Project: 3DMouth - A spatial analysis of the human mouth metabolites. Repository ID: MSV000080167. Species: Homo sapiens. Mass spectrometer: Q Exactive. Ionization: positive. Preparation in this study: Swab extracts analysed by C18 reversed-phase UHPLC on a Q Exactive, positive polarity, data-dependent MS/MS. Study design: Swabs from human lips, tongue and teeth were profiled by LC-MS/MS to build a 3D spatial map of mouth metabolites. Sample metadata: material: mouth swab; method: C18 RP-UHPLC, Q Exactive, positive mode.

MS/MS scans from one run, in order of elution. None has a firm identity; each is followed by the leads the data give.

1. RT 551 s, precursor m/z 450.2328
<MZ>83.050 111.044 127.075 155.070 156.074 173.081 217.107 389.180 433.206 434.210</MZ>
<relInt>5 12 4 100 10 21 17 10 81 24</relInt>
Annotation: [M+NH4]+ of C20H32O10, probably 1,4,7,14,17,20-hexaoxacyclohexacosane-8,13,21,26-tetrone, O=C1CCCCC(=O)OCCOCCOC(=O)CCCCC(=O)OCCOCCO1.
Chance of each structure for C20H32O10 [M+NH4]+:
1,4,7,14,17,20-hexaoxacyclohexacosane-8,13,21,26-tetrone, O=C1CCCCC(=O)OCCOCCOC(=O)CCCCC(=O)OCCOCCO1 (74%)
none of these (26%)
Peak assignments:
433.206 = C20H33O10+ loss of NH3
389.180 = C18H29O9+ loss of C2H7NO
111.044 = C6H7O2+
83.050 = C5H7O+

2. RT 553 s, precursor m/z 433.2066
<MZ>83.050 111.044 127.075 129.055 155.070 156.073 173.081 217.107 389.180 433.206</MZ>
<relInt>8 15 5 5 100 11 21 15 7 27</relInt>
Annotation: Tentatively 1,4,7,14,17,20-hexaoxacyclohexacosane-8,13,21,26-tetrone, O=C1CCCCC(=O)OCCOCCOC(=O)CCCCC(=O)OCCOCCO1 (C20H32O10, [M+H]+). Class: Carboxylic acids and derivatives.
Chance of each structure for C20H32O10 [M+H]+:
1,4,7,14,17,20-hexaoxacyclohexacosane-8,13,21,26-tetrone, O=C1CCCCC(=O)OCCOCCOC(=O)CCCCC(=O)OCCOCCO1 (67%)
none of these (33%)
Peak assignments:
433.206 = C20H33O10+ precursor
389.180 = C18H29O9+ loss of C2H4O
129.055 = C6H9O3+
127.075 = C7H11O2+
111.044 = C6H7O2+
83.050 = C5H7O+

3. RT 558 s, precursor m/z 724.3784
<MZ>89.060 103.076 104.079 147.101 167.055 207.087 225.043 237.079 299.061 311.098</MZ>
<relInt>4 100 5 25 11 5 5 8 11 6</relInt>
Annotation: Candidate ion formulas, none certain: C33H58NO16+ (93% of fragment height); C30H62NO16S+ (96% of fragment height).

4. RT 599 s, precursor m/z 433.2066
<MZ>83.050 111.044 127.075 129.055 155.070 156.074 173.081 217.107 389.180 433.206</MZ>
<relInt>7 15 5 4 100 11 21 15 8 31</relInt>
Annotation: Tentatively 1,4,7,14,17,20-hexaoxacyclohexacosane-8,13,21,26-tetrone, O=C1CCCCC(=O)OCCOCCOC(=O)CCCCC(=O)OCCOCCO1 (C20H32O10, [M+H]+). Class: Carboxylic acids and derivatives.
Chance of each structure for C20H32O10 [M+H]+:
1,4,7,14,17,20-hexaoxacyclohexacosane-8,13,21,26-tetrone, O=C1CCCCC(=O)OCCOCCOC(=O)CCCCC(=O)OCCOCCO1 (67%)
none of these (33%)
Peak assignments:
433.206 = C20H33O10+ precursor
389.180 = C18H29O9+ loss of C2H4O
127.075 = C7H11O2+
111.044 = C6H7O2+
83.050 = C5H7O+

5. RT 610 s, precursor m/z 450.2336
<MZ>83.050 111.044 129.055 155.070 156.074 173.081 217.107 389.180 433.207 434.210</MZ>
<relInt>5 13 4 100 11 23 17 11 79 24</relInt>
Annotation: [M+NH4]+ of C20H32O10, probably 1,4,7,14,17,20-hexaoxacyclohexacosane-8,13,21,26-tetrone, O=C1CCCCC(=O)OCCOCCOC(=O)CCCCC(=O)OCCOCCO1. Class: Carboxylic acids and derivatives.
Chance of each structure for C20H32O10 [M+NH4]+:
1,4,7,14,17,20-hexaoxacyclohexacosane-8,13,21,26-tetrone, O=C1CCCCC(=O)OCCOCCOC(=O)CCCCC(=O)OCCOCCO1 (74%)
none of these (26%)
Peak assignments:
433.207 = C20H33O10+ loss of NH3
389.180 = C18H29O9+ loss of C2H7NO
111.044 = C6H7O2+
83.050 = C5H7O+

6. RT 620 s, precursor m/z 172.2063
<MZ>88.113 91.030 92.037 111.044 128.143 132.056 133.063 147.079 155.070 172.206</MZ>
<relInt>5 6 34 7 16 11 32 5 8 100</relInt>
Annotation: Ion formula probably C11H26N+. This spectrum alone may not be enough to confirm it.

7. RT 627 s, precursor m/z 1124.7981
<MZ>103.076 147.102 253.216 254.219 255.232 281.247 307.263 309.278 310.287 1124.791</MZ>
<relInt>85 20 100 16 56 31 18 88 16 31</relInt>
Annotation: No confident match or formula.

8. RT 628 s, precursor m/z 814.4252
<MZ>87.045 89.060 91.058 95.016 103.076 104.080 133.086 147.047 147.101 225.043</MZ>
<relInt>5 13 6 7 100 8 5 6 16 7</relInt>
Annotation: By mass alone: 89.060 C4H9O2+, 87.045 C4H7O2+.
